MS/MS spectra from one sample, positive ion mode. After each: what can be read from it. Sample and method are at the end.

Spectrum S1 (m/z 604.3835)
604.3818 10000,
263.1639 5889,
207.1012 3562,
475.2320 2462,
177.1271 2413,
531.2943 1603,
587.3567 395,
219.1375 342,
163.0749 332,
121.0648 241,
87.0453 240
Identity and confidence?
Likely Cc1cc(CCC(=O)OCCOCCOCCOC(=O)CCc2cc(C)c(O)c(C(C)(C)C)c2)cc(C(C)(C)C)c1O (C34H50O8, [M+NH4]+). (p = 0.81). RT = 75 s.
Fragment ions: m/z 121.0648 C8H9O+; m/z 163.0749 C10H11O2+; m/z 177.1271 C12H17O+ (piece *Cc1cc(C)c(O)c(C(C)(C)C)c1); m/z 207.1012 C12H15O3+; m/z 219.1375 C14H19O2+ (piece *C(=O)CCc1cc(C)c(O)c(C(C)(C)C)c1); m/z 263.1639 C16H23O3+ (piece *CCOC(=O)CCc1cc(C)c(O)c(C(C)(C)C)c1); m/z 475.2320 C26H35O8+; m/z 531.2943 C30H43O8+ loss of C4H11N; m/z 587.3567 C34H51O8+ loss of NH3; m/z 604.3818 precursor
Possible structures for C34H50O8 [M+NH4]+ (probability): Cc1cc(CCC(=O)OCCOCCOCCOC(=O)CCc2cc(C)c(O)c(C(C)(C)C)c2)cc(C(C)(C)C)c1O, p=0.81; Cc1cc(O)c(C(C)(C)C)cc1CCC(=O)OCCOCCOCCOC(=O)CCc1cc(C(C)(C)C)c(O)cc1C, p=0.05; none of these, p=0.14

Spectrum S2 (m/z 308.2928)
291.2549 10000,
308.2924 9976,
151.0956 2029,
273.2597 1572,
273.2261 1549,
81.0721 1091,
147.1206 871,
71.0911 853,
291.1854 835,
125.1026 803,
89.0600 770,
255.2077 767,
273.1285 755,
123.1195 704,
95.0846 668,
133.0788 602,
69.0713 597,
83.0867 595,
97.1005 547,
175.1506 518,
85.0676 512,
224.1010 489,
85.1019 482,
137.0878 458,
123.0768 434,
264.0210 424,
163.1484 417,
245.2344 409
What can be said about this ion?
Tentative composition C20H38NO+. A better scan would help confirm this. RT = 75 s

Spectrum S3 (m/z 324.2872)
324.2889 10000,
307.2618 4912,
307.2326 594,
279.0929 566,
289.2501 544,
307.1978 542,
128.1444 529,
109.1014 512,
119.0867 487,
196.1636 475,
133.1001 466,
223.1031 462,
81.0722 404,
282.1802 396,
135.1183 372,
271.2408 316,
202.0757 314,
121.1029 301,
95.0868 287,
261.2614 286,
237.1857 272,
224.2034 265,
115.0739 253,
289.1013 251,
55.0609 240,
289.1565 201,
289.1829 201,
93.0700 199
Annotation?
Tentative composition C20H38NO2+. (p = 0.63). RT = 78 s.
Fragment ions: m/z 93.0700 C7H9+; m/z 109.1014 C8H13+; m/z 128.1444 C8H18N+; m/z 133.1001 C10H13+; m/z 237.1857 C15H25O2+ loss of C5H13N; m/z 271.2408 C20H31+ loss of 2 H2O + NH3; m/z 289.2501 C20H33O+ loss of H2O + NH3; m/z 307.2618 C20H35O2+ loss of NH3; m/z 324.2889 precursor

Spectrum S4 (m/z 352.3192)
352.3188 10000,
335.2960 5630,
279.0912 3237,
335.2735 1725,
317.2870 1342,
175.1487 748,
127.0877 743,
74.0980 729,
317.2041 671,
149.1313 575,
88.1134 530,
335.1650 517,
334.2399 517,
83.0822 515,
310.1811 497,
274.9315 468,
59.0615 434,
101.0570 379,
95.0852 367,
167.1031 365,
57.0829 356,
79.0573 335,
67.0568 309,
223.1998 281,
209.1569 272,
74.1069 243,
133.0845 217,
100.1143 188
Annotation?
Tentative composition C22H42NO2+. RT = 78 s

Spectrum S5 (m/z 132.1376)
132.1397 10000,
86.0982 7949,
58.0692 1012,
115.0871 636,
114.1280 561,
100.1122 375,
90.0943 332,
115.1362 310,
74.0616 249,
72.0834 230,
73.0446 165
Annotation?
Small ions: 114.1280 C7H16N+. RT = 80 s

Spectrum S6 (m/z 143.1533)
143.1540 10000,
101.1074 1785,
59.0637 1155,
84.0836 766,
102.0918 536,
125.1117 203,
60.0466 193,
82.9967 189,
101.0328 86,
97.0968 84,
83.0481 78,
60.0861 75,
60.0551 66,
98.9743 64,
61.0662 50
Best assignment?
Tentative composition C8H19N2+. Another ion of the same compound would help confirm this. RT = 80 s

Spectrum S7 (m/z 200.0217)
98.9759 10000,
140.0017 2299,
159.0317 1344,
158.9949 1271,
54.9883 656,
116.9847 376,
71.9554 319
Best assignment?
Likely calcium adduct ion: CaC6H10NO4+. (p = 0.80). RT = 80 s

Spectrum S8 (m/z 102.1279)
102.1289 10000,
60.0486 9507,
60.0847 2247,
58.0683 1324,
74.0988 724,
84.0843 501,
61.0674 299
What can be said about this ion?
Tentative composition C6H16N+. RT = 83 s

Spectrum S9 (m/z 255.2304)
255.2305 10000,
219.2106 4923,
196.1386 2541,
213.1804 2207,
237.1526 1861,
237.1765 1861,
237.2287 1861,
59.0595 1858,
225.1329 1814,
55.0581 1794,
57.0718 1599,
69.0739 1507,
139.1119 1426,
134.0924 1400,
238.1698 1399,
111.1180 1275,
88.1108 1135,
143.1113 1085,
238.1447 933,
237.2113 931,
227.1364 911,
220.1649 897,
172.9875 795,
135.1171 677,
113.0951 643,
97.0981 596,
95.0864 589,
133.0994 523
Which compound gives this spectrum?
Composition C16H31O2+; not identified further. RT = 83 s

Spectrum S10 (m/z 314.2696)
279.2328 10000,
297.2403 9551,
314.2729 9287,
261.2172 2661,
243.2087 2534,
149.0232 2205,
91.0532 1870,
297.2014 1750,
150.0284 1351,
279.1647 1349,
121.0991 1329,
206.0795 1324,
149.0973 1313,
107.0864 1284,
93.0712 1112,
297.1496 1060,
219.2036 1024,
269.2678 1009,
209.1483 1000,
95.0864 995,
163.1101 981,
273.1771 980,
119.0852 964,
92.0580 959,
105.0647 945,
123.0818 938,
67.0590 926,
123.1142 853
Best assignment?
Losses from the precursor: H2O + NH3 to 279.2328. Candidate ion formulas, none certain: C18H36NO3+ (score 0.80, explains 46%). Assuming C18H36NO3+: fragments: 297.2403 C18H33O3+, 279.2328 C18H31O2+, 243.2087 C18H27+, 119.0852 C9H11+, 107.0864 C8H11+, 95.0864 C7H11+, 91.0532 C7H7+. RT = 83 s

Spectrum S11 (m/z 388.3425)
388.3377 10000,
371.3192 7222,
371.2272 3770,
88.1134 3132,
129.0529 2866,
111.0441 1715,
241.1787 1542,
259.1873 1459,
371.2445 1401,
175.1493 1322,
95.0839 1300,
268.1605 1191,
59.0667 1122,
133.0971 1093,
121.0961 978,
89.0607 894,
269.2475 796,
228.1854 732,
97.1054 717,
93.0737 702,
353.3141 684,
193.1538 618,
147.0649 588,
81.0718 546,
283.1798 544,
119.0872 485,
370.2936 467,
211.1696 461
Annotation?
Small ions: 121.0961 C4H13N2O2+, 89.0607 C4H9O2+. RT = 84 s

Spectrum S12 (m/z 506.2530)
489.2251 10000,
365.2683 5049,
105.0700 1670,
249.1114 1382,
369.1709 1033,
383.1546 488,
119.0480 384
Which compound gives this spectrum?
Tentative composition C30H36NO6+. (p = 0.57). RT = 85 s.
Fragment ions: m/z 105.0700 C8H9+; m/z 249.1114 C14H17O4+; m/z 369.1709 C22H25O5+; m/z 489.2251 C30H33O6+ loss of NH3

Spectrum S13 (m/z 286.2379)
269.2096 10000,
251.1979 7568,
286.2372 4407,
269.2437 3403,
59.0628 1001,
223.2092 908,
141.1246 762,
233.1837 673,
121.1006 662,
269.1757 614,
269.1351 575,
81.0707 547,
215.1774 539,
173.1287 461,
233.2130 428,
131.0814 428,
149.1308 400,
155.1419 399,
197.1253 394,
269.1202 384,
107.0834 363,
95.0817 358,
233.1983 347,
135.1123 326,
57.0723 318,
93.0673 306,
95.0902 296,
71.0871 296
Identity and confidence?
Small ions: 81.0707 C6H9+. RT = 86 s

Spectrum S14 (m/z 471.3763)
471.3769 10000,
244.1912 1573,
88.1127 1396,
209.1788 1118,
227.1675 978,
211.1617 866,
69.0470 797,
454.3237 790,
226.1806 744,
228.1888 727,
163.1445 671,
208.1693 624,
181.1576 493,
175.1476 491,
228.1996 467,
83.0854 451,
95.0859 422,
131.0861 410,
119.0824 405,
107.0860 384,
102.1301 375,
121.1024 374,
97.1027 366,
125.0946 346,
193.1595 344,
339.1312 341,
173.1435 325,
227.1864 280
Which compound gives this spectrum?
Small ions: 131.0861 C10H11+, 107.0860 C8H11+, 95.0859 C7H11+, 88.1127 C5H14N+, 83.0854 C6H11+. RT = 87 s

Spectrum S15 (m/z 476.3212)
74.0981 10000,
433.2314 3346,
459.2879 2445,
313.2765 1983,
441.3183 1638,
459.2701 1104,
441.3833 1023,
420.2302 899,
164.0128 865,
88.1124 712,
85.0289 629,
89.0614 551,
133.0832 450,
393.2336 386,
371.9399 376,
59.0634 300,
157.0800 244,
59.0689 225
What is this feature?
Small ions: 88.1124 C5H14N+, 85.0289 C4H5O2+. RT = 87 s

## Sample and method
Organism: Homo sapiens
Sample metadata: strain: GSC 8-11; genotype: ACADM knockdown (shACADM6); material: cultured cells
Title: Metabolomics Workbench ST000819 - GNPS - Looking for changes in lipid levels with knock out of ACADM (shACADM) (part II)
Keywords: Metabolomics Workbench, ST000819, MS analysis
